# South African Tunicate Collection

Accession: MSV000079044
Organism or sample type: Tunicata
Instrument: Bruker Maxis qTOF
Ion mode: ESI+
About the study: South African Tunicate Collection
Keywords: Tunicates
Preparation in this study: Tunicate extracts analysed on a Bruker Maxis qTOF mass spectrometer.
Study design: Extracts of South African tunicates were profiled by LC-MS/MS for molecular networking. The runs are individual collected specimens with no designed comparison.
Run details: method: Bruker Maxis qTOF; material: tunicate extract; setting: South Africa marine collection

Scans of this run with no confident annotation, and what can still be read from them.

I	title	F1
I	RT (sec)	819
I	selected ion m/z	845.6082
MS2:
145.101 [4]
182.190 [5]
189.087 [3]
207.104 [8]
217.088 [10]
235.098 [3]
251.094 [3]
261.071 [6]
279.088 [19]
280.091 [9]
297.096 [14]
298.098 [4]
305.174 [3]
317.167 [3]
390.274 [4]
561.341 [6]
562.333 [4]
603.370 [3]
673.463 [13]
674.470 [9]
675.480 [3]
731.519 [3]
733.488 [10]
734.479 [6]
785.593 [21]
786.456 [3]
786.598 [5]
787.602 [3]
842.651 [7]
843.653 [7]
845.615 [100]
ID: Mass differences fit C2H4O2 to 785.593. Small ions: 145.101 C11H13+.

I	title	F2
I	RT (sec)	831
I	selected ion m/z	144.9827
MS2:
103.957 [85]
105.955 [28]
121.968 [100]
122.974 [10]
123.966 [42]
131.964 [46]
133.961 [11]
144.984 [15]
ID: Reads as inorganic or metal-containing ion. Estimated probability 0.80.

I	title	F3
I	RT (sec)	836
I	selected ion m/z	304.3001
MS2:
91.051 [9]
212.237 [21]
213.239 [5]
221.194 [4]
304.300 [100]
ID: [M]+ of C21H38N; probably Benzododecinium, CCCCCCCCCCCC[N+](C)(C)Cc1ccccc1 or a near isomer. Class: Benzene and substituted derivatives. Estimated probability 0.85.
Peaks:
212.237: C14H30N+ loss of C7H8
304.300: C21H38N+ (precursor)
Chance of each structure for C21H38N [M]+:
Benzododecinium, CCCCCCCCCCCC[N+](C)(C)Cc1ccccc1 0.47
not listed 0.53

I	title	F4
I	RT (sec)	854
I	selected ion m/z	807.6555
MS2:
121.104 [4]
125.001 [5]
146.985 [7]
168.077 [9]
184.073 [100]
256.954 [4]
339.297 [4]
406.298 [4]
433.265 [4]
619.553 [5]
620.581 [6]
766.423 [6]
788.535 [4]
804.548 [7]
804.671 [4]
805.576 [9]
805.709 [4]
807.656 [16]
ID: Ion C44H92N2O8P+, likely [M+NH4]+ of C44H88NO8P; structure open. Estimated probability 0.77.
Peaks:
125.001: C2H6O4P+
146.985: C4H4O4P+
184.073: C5H15NO4P+
406.298: C24H40NO4+
807.656: C44H92N2O8P+ (precursor)

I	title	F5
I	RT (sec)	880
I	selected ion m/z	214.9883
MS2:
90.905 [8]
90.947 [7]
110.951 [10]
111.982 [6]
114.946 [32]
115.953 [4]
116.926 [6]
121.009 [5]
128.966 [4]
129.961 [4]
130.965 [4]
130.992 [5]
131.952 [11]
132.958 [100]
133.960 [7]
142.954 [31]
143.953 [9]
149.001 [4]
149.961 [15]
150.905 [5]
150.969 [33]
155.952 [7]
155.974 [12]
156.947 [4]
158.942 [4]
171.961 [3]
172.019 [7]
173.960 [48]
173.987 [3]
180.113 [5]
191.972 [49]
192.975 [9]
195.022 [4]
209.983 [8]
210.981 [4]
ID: Reads as inorganic or metal-containing ion. Estimated probability 0.80.
